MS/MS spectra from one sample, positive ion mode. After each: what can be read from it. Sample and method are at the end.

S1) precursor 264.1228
> 20 %: 264.124 [precursor]
5–20 %: 246.112; 218.117 [C13H16NO2+]
≤ 5 %: 246.150; 229.071; 160.112 [C11H14N+]; 168.058 [C12H8O+•]; 204.102 [C12H14NO2+]; 85.029 [C4H5O2+]; 211.097 [C11H15O4+]; 183.066 [C9H11O4+]; 155.070 [C8H11O3+]; 200.107 [C13H14NO+]; 85.065 [C5H9O+]; 247.109; 228.103 [C14H14NO2+]; 104.071 [C4H10NO2+]; 211.060; 137.060 [C8H9O2+]; 169.086 [C9H13O3+]; 222.112 [C12H16NO3+]; 125.060 [C7H9O2+]; 95.050 [C6H7O+]; 183.101 [C10H15O3+]; 127.075 [C7H11O2+]; 120.081 [C8H10N+]; 141.055 [C7H9O3+]; 202.124 [C13H16NO+]
What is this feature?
Composition C14H18NO4+; not identified further. Confidence 0.99. Observed at 2.0 min.

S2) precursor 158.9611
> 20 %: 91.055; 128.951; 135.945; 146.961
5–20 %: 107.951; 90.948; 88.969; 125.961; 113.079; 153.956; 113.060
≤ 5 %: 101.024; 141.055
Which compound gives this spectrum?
Probably not a sample metabolite as such: iron adduct ion, FeC3H5NO3+. Confidence 0.96. Observed at 1.6 min.

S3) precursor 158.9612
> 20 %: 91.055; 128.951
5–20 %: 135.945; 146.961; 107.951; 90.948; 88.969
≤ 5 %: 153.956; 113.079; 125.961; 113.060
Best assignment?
Probably not a sample metabolite as such: iron adduct ion, FeC3H5NO3+. Confidence 0.96. Observed at 1.7 min.

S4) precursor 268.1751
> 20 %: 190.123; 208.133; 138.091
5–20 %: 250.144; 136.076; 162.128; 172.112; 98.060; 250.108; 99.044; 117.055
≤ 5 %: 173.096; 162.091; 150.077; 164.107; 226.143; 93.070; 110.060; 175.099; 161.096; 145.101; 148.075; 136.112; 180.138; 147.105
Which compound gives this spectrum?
Tentative composition C11H26NO6+. This spectrum alone may not be enough to confirm it. Observed at 2.1 min.

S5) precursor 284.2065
> 20 %: 239.149 [C10H23O6+]; 89.060 [C4H9O2+]; 133.086 [C6H13O3+]; 117.055 [C5H9O3+]
5–20 %: 99.045 [C5H7O2+]; 103.039 [C4H7O3+]; 226.143; 266.103; 193.097; 252.147; 177.112; 87.045 [C4H7O2+]; 266.176; 151.096 [C6H15O4+]; 195.123 [C8H19O5+]; 221.101; 238.108; 267.136; 103.076 [C5H11O2+]; 203.091
≤ 5 %: 266.141; 224.128; 220.098; 248.092; 175.097; 178.087; 203.071; 224.092
Identity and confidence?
Likely formula C12H26O6 ([M+NH4]+, ion C12H30NO6+). Confidence 0.87. Observed at 1.9 min.

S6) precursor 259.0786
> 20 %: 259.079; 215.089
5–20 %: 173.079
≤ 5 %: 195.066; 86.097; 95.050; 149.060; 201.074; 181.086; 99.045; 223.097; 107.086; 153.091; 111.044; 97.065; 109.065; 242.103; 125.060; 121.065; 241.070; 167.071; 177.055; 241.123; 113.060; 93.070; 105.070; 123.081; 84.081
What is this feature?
Precursor loses CO2 to 215.089, C3H2O3 to 173.079. Low-mass fragments fit 121.065 C8H9O+, 113.060 C6H9O2+, 109.065 C7H9O+, 107.086 C8H11+, 105.070 C8H9+, 99.045 C5H7O2+, 97.065 C6H9O+, 95.050 C6H7O+, 93.070 C7H9+. Observed at 2.2 min.

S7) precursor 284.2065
> 20 %: 239.149 [C10H23O6+]; 89.060 [C4H9O2+]; 133.086 [C6H13O3+]; 117.055 [C5H9O3+]; 103.039 [C4H7O3+]
5–20 %: 99.045 [C5H7O2+]; 266.103; 87.045 [C4H7O2+]; 195.123 [C8H19O5+]; 177.112; 151.096 [C6H15O4+]; 267.134; 266.140; 103.076 [C5H11O2+]; 266.176; 220.098; 248.093; 175.097
≤ 5 %: 238.108; 221.101; 222.113; 161.081; 176.107; 147.065; 126.066; 224.128; 202.087
What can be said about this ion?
Likely formula C12H26O6 ([M+NH4]+, ion C12H30NO6+). Confidence 0.88. Observed at 2.0 min.

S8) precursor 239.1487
> 20 %: 89.060 [C4H9O2+]; 133.086 [C6H13O3+]
5–20 %: 221.095
≤ 5 %: 221.130; 177.113; 115.039; 151.097
What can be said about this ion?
Likely pentaethylene glycol, OCCOCCOCCOCCOCCO (C10H22O6, [M+H]+). Confidence 0.83. Observed at 1.7 min.
Chance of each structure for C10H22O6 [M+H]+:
- pentaethylene glycol, OCCOCCOCCOCCOCCO, p=83%
- not listed, p=17%

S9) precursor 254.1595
> 20 %: 209.102 [C8H17O6+]; 163.097 [C7H15O4+]; 87.045 [C4H7O2+]; 236.091; 103.039 [C4H7O3+]; 236.164; 99.045 [C5H7O2+]; 191.093; 117.055 [C5H9O3+]; 236.129; 208.098; 89.060 [C4H9O2+]
5–20 %: 208.133; 219.086; 236.055; 176.071; 237.124; 131.034 [C5H7O4+]; 218.082; 113.023 [C5H5O3+]; 194.118; 107.086 [C8H11+]; 77.060 [C3H9O2+]; 190.086; 166.086 [C9H12NO2+]; 85.029 [C4H5O2+]; 136.076; 111.045 [C6H7O2+]
Which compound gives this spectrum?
Likely formula C10H20O6 ([M+NH4]+, ion C10H24NO6+). Confidence 0.75. Observed at 1.7 min.

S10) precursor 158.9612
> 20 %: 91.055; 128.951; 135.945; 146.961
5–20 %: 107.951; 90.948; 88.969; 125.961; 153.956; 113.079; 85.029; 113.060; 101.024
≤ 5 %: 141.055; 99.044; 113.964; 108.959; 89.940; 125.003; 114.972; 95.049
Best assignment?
Probably not a sample metabolite as such: iron adduct ion, FeC3H5NO3+. Confidence 0.96. Observed at 1.5 min.

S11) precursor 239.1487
> 20 %: 89.060 [C4H9O2+]; 133.086 [C6H13O3+]
≤ 5 %: 221.129; 221.094; 193.100; 177.112; 115.040; 195.123; 194.081
Which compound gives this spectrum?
Likely pentaethylene glycol, OCCOCCOCCOCCOCCO (C10H22O6, [M+H]+). Confidence 0.82. Observed at 1.6 min.
Chance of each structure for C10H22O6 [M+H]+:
- pentaethylene glycol, OCCOCCOCCOCCOCCO, p=82%
- not listed, p=18%

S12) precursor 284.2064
> 20 %: 239.149 [C10H23O6+]; 89.060 [C4H9O2+]; 133.086 [C6H13O3+]; 117.055 [C5H9O3+]; 103.039 [C4H7O3+]
5–20 %: 99.044 [C5H7O2+]; 87.045 [C4H7O2+]; 177.112; 151.096 [C6H15O4+]; 266.103; 221.102; 103.076 [C5H11O2+]; 195.123 [C8H19O5+]; 266.141; 175.097; 267.133; 238.108
≤ 5 %: 220.097; 248.092; 147.065; 119.071; 224.129; 266.177; 222.113; 186.113; 161.081; 176.107; 178.087
What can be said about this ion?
Likely formula C12H26O6 ([M+NH4]+, ion C12H30NO6+). Confidence 0.89. Observed at 2.1 min.

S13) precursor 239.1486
> 20 %: 89.060 [C4H9O2+]; 133.086 [C6H13O3+]
≤ 5 %: 221.094; 221.130; 177.113; 151.097
What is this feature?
Likely pentaethylene glycol, OCCOCCOCCOCCOCCO (C10H22O6, [M+H]+). Class: Organooxygen compounds. Confidence 0.84. Observed at 1.8 min.
Chance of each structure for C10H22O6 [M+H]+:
- pentaethylene glycol, OCCOCCOCCOCCOCCO, p=84%
- not listed, p=16%

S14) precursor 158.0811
> 20 %: 112.076 [C6H10NO+]; 125.003; 106.992; 97.008
5–20 %: 158.081 [precursor]; 76.040 [C2H6NO2+]; 98.061 [C5H8NO+]; 140.071 [C7H10NO2+]; 78.998; 83.086 [C6H11+]; 84.081 [C5H10N+]
≤ 5 %: 116.071 [C5H10NO2+]; 84.045
What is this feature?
Likely formula C7H11NO3 ([M+H]+, ion C7H12NO3+). Confidence 0.81. Observed at 1.6 min.

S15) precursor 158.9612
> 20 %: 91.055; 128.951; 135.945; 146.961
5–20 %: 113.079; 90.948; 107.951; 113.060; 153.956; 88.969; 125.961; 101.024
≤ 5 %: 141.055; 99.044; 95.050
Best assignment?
Probably not a sample metabolite as such: iron adduct ion, FeC3H5NO3+. Confidence 0.96. Observed at 1.8 min.

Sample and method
Source given for the study: environmental samples
Mass spectrometer: Q Exactive
Depth (m): 14
Setting: nearshore
Extract: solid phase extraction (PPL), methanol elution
Material: seawater dissolved organic matter
Method: C18 reverse phase, Q Exactive
Dataset: DOM samples from Aruba 2019
Keywords: dissolved organic matter
